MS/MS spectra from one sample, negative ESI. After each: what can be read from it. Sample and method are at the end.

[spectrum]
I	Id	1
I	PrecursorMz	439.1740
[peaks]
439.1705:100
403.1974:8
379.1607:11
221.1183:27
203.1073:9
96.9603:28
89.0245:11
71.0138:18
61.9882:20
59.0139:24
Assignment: Neutral losses: HCl to 403.1974. By mass alone: 89.0245 C3H5O3-, 71.0138 C3H3O2-, 59.0139 C2H3O2-. Collision energy 27.5.

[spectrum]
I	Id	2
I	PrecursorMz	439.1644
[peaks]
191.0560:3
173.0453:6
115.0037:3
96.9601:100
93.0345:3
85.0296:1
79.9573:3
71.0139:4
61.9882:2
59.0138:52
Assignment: Ion formula probably C18H31O10S-. Collision energy 27.5.
Peaks:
- 173.0453 C7H9O5-
- 96.9601 HO4S-
- 59.0138 C2H3O2-

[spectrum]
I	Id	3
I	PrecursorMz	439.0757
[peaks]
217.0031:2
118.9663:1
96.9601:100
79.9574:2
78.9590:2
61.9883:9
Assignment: Formula candidates: C17H19N4O6S2-, score 0.10. Collision energy 27.5.

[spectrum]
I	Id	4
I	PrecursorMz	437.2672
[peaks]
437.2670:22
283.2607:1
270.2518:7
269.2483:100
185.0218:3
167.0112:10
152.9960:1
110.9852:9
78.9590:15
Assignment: Ion C21H42O7P-, likely [M-H]- of C21H43O7P; structure open. Collision energy 27.5.

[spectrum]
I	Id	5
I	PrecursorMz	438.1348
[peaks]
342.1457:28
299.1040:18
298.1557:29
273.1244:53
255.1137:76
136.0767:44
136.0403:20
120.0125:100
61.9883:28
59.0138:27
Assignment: By mass alone: 136.0767 C8H10NO-, 59.0138 C2H3O2-. Collision energy 27.5.

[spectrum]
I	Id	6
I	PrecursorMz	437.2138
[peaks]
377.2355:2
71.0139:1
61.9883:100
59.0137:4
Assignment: Ion formula probably C18H33N2O10-. Collision energy 27.5.
Peaks:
- 59.0137 C2H3O2-

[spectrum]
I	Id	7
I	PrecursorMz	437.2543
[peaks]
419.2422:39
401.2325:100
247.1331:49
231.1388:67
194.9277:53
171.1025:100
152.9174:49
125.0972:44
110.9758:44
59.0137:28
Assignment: By mass alone: 125.0972 C8H13O-, 59.0137 C2H3O2-. Collision energy 27.5.

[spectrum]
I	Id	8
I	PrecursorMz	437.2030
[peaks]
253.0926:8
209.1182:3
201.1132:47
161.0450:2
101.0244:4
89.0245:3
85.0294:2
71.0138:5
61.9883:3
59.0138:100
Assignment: Ion formula probably C19H33O11-. Collision energy 27.5.
Peaks:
- 201.1132 C10H17O4-
- 101.0244 C4H5O3-
- 71.0138 C3H3O2-
- 59.0138 C2H3O2-

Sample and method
Species named by the depositors: Broussonetia papyrifera
Instrument: Q Exactive
Project: Reference metabolome of Broussonetia papyrifera, several tissues, redundant spectra removed
